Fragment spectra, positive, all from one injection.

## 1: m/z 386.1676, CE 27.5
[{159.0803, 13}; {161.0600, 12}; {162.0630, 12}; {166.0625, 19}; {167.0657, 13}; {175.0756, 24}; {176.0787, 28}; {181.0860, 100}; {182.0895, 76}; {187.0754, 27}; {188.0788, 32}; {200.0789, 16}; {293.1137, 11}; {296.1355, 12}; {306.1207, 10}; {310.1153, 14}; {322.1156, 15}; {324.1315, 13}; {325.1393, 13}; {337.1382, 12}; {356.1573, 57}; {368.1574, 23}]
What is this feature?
Losses from the precursor: H2O to 368.1574, CH2O to 356.1573.

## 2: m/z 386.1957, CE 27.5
[{150.0677, 3}; {151.0752, 6} C9H11O2+; {153.0912, 2} C9H13O2+; {165.0912, 17} C10H13O2+; {166.0622, 3}; {181.0855, 5} C10H13O3+; {190.0862, 9} C11H12NO2+; {191.0705, 3} C11H11O3+; {193.1098, 2}; {204.1019, 50} C12H14NO2+; {205.1098, 15} C12H15NO2+•; {206.1174, 4} C12H16NO2+; {222.1126, 13} C12H16NO3+; {291.1018, 5} C19H15O3+ (C3H13NO2 lost); {296.1408, 2}; {306.1245, 12} C20H18O3+•; {322.1194, 2}; {327.1594, 3} C20H23O4+ (C2H5NO lost); {336.1600, 5} C21H22NO3+ (CH6O2 lost); {352.1529, 4}; {368.1858, 6} C22H26NO4+ (H2O lost); {386.1959, 100} C22H28NO5+ precursor]
Annotation?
[M+H]+ of C22H27NO5; best candidate, uncertain: Muramine, COc1cc2c(cc1OC)C(=O)Cc1ccc(OC)c(OC)c1CN(C)CC2.
Candidates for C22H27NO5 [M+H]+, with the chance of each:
  63% Muramine, COc1cc2c(cc1OC)C(=O)Cc1ccc(OC)c(OC)c1CN(C)CC2
  5% COc1cc2c(cc1OC)C1C(c3ccc(OC)c(OC)c3CN1C)C(O)C2
  4% COc1cc2c(cc1OC)CN(C)CCc1cc(OC)c(OC)cc1C(=O)C2
  28% none of these

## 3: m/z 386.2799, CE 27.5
[{67.0552, 16} C5H7+; {69.0707, 3} C5H9+; {70.0658, 2} C4H8N+; {81.0707, 7} C6H9+; {93.0702, 2} C7H9+; {95.0861, 5} C7H11+; {99.0445, 2} C5H7O2+; {105.0702, 5} C8H9+; {107.0857, 2} C8H11+; {109.0767, 2} C6H9N2+; {119.0853, 2} C9H11+; {123.0916, 2} C7H11N2+; {134.0717, 6} C7H8N3+; {135.0804, 2} C9H11O+; {137.1074, 2} C8H13N2+; {141.0912, 6} C8H13O2+; {147.0906, 2}; {147.1174, 2} C11H15+; {162.1025, 3} C9H12N3+; {202.1339, 2} C12H16N3+; {368.2699, 12} C23H34N3O+ (H2O lost); {386.2805, 100} C23H36N3O2+ precursor]
Best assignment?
Ion C23H36N3O2+, likely [M+H]+ of C23H35N3O2; structure open.
Candidates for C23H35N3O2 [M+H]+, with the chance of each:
  20% CC1(O)CCC2C(CCC3C2CCC2(C)C(C(=O)Cn4nccn4)CCC32)C1
  8% CC1(O)CCC2C(CCC3C2CCC2(C)C(C(=O)Cn4ccnn4)CCC32)C1
  5% CC1(O)CCC2(C)C(CCC3C2CCC2(C)C(C(=O)Cn4ccnn4)CC32)C1
  5% Cn1ncc(C(=O)C2CCC3C4CCC5CC(C)(O)CCC5C4CCC23C)n1
  3% Cn1cc(C(=O)C2CCC3C4CCC5CC(C)(O)CCC5C4CCC23C)nn1
  59% none of these

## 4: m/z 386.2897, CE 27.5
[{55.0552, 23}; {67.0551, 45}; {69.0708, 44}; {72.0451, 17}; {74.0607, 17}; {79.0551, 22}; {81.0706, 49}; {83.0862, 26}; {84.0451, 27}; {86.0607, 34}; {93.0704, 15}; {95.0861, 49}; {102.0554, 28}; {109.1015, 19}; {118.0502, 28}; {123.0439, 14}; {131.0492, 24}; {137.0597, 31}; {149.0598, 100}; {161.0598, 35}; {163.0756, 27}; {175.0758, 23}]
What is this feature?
Candidate ion formulas, none certain: C21H40NO5+ (score 0.75, explains 80%). Under C21H40NO5+: peaks explained: 175.0758 C11H11O2+, 163.0756 C10H11O2+, 161.0598 C10H9O2+, 149.0598 C9H9O2+, 137.0597 C8H9O2+, 131.0492 C9H7O+, 123.0439 C7H7O2+, 118.0502 C4H8NO3+, 109.1015 C8H13+, 102.0554 C4H8NO2+, 95.0861 C7H11+, 93.0704 C7H9+, 86.0607 C4H8NO+, 84.0451 C4H6NO+, 83.0862 C6H11+, 81.0706 C6H9+, 79.0551 C6H7+, 74.0607 C3H8NO+, 72.0451 C3H6NO+, 69.0708 C5H9+, 67.0551 C5H7+, 55.0552 C4H7+.

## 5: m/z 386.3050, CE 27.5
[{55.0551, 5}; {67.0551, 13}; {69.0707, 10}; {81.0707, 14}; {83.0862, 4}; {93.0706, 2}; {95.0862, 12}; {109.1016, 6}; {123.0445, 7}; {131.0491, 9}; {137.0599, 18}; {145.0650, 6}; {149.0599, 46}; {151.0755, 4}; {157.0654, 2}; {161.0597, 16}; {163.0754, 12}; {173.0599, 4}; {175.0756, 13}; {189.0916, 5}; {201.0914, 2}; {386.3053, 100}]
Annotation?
Candidate ion formulas, none certain: C25H40NO2+ (score 0.72, explains 79%). Under C25H40NO2+: fragment formulas: 201.0914 C13H13O2+, 189.0916 C12H13O2+, 175.0756 C11H11O2+, 173.0599 C11H9O2+, 163.0754 C10H11O2+, 161.0597 C10H9O2+, 157.0654 C11H9O+, 151.0755 C9H11O2+, 149.0599 C9H9O2+, 145.0650 C10H9O+, 137.0599 C8H9O2+, 131.0491 C9H7O+, 123.0445 C7H7O2+, 109.1016 C8H13+, 95.0862 C7H11+, 83.0862 C6H11+, 81.0707 C6H9+, 69.0707 C5H9+, 67.0551 C5H7+, 55.0551 C4H7+.

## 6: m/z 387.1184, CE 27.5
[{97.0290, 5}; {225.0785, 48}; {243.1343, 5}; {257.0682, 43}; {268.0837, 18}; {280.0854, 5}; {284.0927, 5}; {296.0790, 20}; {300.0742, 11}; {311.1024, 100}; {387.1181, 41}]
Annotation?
Candidate ion formulas, none certain: C19H19N2O7+ (score 0.86, explains 89%). If right, neutral C19H18N2O7, [M+H]+. Under C19H19N2O7+: main product ions: 311.1024 C17H15N2O4+, 284.0927 C16H14NO4+, 97.0290 C5H5O2+.

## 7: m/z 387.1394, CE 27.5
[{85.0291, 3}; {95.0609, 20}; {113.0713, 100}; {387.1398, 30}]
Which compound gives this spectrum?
Candidate ion formulas, none certain: C16H23N2O9+ (score 0.83, explains 100%). If right, neutral C16H22N2O9, [M+H]+. Under C16H23N2O9+: fragment formulas: 113.0713 C5H9N2O+, 95.0609 C5H7N2+.

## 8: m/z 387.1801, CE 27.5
[{105.0704, 100} C8H9+]
Best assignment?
[M+H]+ of C22H26O6; best candidate, uncertain: Cc1ccc(C2OC3COC(c4ccc(C)cc4)OC3C(C(O)CO)O2)cc1.
Candidates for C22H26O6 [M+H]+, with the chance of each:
  59% Cc1ccc(C2OC3COC(c4ccc(C)cc4)OC3C(C(O)CO)O2)cc1
  41% none of these

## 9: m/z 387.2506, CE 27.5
[{69.0703, 1} C5H9+; {81.0703, 1} C6H9+; {95.0857, 2} C7H11+; {96.0249, 1}; {105.0703, 4} C8H9+; {133.1016, 2} C10H13+; {195.9301, 2}; {219.2576, 1}; {305.1818, 1}; {387.2507, 100} C22H36NaO4+ precursor]
What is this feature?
Tentative composition C22H36NaO4+.
Candidates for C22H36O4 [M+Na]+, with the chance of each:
  16% CC(=O)OCC1(C2CO2)CCC2C(C)(CCC3C(C)(C)CCCC32C)O1
  84% none of these

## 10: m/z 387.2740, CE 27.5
[{55.0551, 6} C4H7+; {57.0344, 14} C3H5O+; {67.0550, 13} C5H7+; {69.0708, 27} C5H9+; {71.0863, 64} C5H11+; {79.0551, 3}; {81.0706, 20} C6H9+; {83.0862, 17} C6H11+; {93.0706, 10} C7H9+; {95.0861, 23} C7H11+; {97.1020, 9} C7H13+; {99.0810, 46} C6H11O+; {105.0702, 6} C8H9+; {109.1014, 15} C8H13+; {117.0549, 65} C5H9O3+; {121.1012, 11} C9H13+; {123.1167, 9} C9H15+; {133.1013, 5} C10H13+; {271.2266, 21} C16H31O3+; {327.2532, 38} C19H35O4+ (C2H4O2 lost); {369.2633, 100} C21H37O5+ (H2O lost)]
What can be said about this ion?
Tentative composition C21H39O6+.

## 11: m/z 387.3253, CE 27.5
[{55.0551, 10} C4H7+; {67.0551, 11} C5H7+; {69.0707, 100} C5H9+; {79.0550, 8} C6H7+; {81.0707, 14} C6H9+; {93.0705, 13} C7H9+; {95.0861, 14} C7H11+; {105.0704, 14} C8H9+; {107.0857, 12} C8H11+; {109.1017, 6} C8H13+; {111.1174, 17} C8H15+; {117.0703, 6} C9H9+; {119.0860, 8} C9H11+; {121.1017, 13} C9H13+; {131.0860, 6} C10H11+; {133.1014, 9} C10H13+; {145.1014, 8} C11H13+; {147.1167, 9} C11H15+; {157.1009, 6} C12H13+; {159.1165, 7} C12H15+; {369.2414, 11}; {387.3283, 19} C26H43O2+ precursor]
What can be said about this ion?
Tentative composition C26H43O2+.

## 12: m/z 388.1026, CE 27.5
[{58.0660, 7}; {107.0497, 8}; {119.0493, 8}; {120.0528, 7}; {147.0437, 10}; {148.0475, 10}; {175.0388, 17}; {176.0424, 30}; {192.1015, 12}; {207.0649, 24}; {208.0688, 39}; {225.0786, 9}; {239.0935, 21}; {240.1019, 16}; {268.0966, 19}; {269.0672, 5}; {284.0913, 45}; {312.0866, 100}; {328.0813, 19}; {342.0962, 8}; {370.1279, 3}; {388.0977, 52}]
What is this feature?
Losses from the precursor: C2H4O2 to 328.0813. Small ions: 107.0497 C7H7O+.

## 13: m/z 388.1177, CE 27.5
[{86.0607, 8} C4H8NO+; {132.0658, 5}; {330.0763, 4} C20H12NO4+ (C3H6O lost); {344.0912, 7} C21H14NO4+ (C2H4O lost); {355.0834, 21} C22H13NO4+•; {358.0708, 100} C21H12NO5+ (C2H6 lost); {373.0950, 7}; {388.1179, 87} C23H18NO5+ precursor]
What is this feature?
Ion C23H18NO5+, likely [M+H]+ of C23H17NO5; structure open.

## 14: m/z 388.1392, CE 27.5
[{58.0661, 19} C3H8N+; {124.0761, 7} C7H10NO+; {142.0867, 3} C7H12NO2+; {162.0763, 2} C6H12NO4+; {164.0704, 3} C9H10NO2+; {167.0705, 9} C9H11O3+; {226.1800, 4}; {270.0755, 11} C15H12NO4+; {293.0454, 6} C17H9O5+ (C3H13NO2 lost); {295.0848, 3}; {296.0926, 5} C17H14NO4+ (C3H8O3 lost); {297.1006, 3}; {310.1067, 3} C18H16NO4+ (C2H6O3 lost); {314.0651, 6} C16H12NO6+ (C4H10O lost); {324.0862, 9} C18H14NO5+ (C2H8O2 lost); {338.1028, 10} C19H16NO5+ (CH6O2 lost); {342.0975, 4} C18H16NO6+ (C2H6O lost); {355.1059, 17} C19H17NO6+•; {358.0926, 21} C18H16NO7+ (C2H6 lost); {370.1264, 21}; {373.1155, 40} C19H19NO7+•; {388.1395, 100} C20H22NO7+ precursor]
What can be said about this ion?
Ion C20H22NO7+, likely [M+H]+ of C20H21NO7; structure open.

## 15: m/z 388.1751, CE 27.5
[{58.0661, 100} C3H8N+; {388.1771, 54} C21H26NO6+ precursor]
Annotation?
Tentative composition C21H26NO6+.

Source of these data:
Source given for the study: Coptis chinensis
Instrument: Q Exactive
Project: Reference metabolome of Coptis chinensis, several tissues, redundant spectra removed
